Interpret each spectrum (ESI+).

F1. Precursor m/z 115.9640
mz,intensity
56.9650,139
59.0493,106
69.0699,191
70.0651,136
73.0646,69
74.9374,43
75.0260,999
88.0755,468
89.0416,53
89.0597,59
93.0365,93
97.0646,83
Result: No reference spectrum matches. No confident formula. Observed at 3.6 min.

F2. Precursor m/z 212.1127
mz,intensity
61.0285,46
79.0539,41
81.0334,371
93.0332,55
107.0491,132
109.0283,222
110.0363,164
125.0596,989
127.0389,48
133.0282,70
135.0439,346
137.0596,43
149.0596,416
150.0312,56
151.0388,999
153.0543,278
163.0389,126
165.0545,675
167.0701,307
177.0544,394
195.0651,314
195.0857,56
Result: Tentative composition C7H18NO6+. Much of the strong signal is not assigned to this ion. Observed at 3.6 min.

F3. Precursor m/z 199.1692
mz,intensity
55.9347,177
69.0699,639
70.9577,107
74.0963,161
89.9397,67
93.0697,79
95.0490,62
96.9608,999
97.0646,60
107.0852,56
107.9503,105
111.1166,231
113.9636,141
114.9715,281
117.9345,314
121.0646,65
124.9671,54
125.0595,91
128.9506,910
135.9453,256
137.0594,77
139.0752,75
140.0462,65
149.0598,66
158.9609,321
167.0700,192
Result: Ion C12H23O2+, likely [M+H]+ of C12H22O2; structure open. Much of the strong signal is not assigned to this ion. Observed at 3.6 min.

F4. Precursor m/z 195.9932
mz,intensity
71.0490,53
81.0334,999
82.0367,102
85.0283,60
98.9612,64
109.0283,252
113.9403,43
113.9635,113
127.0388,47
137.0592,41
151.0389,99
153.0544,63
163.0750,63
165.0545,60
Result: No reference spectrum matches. No confident formula. Observed at 3.5 min.

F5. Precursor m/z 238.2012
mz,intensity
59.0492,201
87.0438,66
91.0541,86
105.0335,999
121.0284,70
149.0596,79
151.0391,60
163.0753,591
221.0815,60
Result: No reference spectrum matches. No confident formula. Observed at 3.5 min.

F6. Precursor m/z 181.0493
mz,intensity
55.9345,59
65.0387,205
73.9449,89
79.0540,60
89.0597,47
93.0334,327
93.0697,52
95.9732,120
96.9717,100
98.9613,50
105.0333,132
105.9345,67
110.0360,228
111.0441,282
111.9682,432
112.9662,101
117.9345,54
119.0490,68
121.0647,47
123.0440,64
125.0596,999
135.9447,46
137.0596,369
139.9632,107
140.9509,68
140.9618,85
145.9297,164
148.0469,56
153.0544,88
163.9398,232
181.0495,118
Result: Ion C9H9O4+, likely [M+H]+ of C9H8O4; structure open. Confidence 0.80. Observed at 3.6 min.
Assigned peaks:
  65.0387 C5H5+
  79.0540 C6H7+
  93.0334 C6H5O+ loss of C3H4O3
  93.0697 C7H9+ loss of C2O4
  105.0333 C7H5O+ loss of C2H4O3
  110.0360 C6H6O2+•
  111.0441 C6H7O2+ loss of C3H2O2
  119.0490 C8H7O+ loss of CH2O3
  123.0440 C7H7O2+ loss of C2H2O2
  125.0596 C7H9O2+ loss of C2O2
  137.0596 C8H9O2+ loss of CO2
  153.0544 C8H9O3+ loss of CO
  181.0495 C9H9O4+ precursor

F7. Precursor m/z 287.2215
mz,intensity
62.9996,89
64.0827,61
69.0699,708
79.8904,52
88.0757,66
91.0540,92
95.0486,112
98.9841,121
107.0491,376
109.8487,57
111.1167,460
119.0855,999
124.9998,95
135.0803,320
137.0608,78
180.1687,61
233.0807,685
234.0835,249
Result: [M+H]+ of C16H30O4, probably 2,2,4-Trimethyl-1,3-pentadienol diisobutyrate, CC(C)C(=O)OCC(C)(C)C(OC(=O)C(C)C)C(C)C. Confidence 0.78. Observed at 3.6 min.
Assigned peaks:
  69.0699 C5H9+
  91.0540 C7H7+
  95.0486 C6H7O+
  107.0491 C7H7O+
  111.1167 C8H15+
  119.0855 C9H11+
  135.0803 C9H11O+
Chance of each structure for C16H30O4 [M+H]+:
  2,2,4-Trimethyl-1,3-pentadienol diisobutyrate, CC(C)C(=O)OCC(C)(C)C(OC(=O)C(C)C)C(C)C 0.78
  something else 0.22

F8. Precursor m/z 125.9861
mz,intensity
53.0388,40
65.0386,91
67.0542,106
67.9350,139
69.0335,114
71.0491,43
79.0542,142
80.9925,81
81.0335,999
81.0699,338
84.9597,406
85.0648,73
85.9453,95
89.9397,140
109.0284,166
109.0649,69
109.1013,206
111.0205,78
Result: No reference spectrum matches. No confident formula. Observed at 3.5 min.

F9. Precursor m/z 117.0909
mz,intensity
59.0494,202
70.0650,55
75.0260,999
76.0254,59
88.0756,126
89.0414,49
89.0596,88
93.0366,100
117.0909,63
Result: Ion formula C6H13O2+; adduct and structure open. A better scan would help confirm this. Much of the strong signal is not assigned to this ion. Observed at 3.5 min.

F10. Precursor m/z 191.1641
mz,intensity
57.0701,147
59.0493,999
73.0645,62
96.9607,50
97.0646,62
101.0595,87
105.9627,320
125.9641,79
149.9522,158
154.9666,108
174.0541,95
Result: Ion C10H23O3+, likely [M+H]+ of C10H22O3; structure open. Likely class: Organooxygen compounds. Confidence 0.80. Observed at 3.5 min.
Assigned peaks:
  57.0701 C4H9+
  59.0493 C3H7O+
  73.0645 C4H9O+
  97.0646 C6H9O+ loss of C4H14O2
  101.0595 C5H9O2+ loss of C5H14O
Chance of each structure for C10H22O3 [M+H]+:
  1-(1-butoxypropan-2-yloxy)propan-2-ol, CCCCOCC(C)OCC(C)O 0.18
  2-(2-butoxypropoxy)propan-1-ol, CCCCOC(C)COC(C)CO 0.05
  something else 0.77

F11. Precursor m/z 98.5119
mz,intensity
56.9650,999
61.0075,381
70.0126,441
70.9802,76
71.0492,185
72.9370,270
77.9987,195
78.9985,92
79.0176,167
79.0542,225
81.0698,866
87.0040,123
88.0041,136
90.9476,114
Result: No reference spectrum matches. No confident formula. Observed at 3.5 min.

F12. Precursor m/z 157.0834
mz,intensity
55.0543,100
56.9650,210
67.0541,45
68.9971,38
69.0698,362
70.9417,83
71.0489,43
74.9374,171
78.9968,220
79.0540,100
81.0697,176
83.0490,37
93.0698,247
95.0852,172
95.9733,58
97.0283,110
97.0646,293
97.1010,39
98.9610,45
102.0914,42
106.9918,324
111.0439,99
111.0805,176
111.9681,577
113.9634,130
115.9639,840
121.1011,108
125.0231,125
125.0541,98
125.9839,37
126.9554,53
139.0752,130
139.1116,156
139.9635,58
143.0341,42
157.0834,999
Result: Ion formula C6H14NaO3+; adduct and structure open. This ion alone may not settle the call. Much of the strong signal is not assigned to this ion. Observed at 3.6 min.

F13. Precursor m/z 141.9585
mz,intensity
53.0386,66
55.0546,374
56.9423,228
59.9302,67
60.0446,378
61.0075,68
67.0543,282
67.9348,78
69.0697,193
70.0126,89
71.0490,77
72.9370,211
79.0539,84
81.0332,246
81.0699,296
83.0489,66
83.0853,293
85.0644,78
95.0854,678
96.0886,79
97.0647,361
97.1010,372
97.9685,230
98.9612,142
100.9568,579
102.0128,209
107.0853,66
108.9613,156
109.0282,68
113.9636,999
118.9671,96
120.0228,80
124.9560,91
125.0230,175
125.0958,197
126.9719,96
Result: Reads as iron adduct ion (FeC3H4NO2+). Confidence 0.97. Observed at 3.5 min.

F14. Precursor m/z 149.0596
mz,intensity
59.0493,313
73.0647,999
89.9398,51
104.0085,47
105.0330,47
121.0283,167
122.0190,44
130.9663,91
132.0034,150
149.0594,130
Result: Ion formula C9H9O2+; adduct and structure open. Observed at 3.6 min.

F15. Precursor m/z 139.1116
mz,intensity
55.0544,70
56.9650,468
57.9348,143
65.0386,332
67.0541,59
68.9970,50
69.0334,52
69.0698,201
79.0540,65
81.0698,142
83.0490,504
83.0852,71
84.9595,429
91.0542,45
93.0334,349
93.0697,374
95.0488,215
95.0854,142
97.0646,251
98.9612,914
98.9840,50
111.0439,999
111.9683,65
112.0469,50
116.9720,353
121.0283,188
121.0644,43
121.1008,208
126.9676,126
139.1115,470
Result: Ion formula C9H15O+; adduct and structure open. Much of the strong signal is not assigned to this ion. Observed at 3.5 min.

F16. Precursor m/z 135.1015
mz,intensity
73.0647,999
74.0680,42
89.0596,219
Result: [M+H]+ of C6H14O3, probably 2-(2-Ethoxyethoxy)ethanol, CCOCCOCCO. Likely class: Organooxygen compounds. Confidence 0.80. Observed at 3.5 min.
Assigned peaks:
  73.0647 C4H9O+ from *CCOCC
  89.0596 C4H9O2+ loss of C2H6O
Chance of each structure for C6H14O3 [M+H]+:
  2-(2-Ethoxyethoxy)ethanol, CCOCCOCCO 0.80
  something else 0.20

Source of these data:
Organisms in the study include: Aspergillaceae sp., Meruliaceae sp.
Instrument: Q Exactive Plus
Sample: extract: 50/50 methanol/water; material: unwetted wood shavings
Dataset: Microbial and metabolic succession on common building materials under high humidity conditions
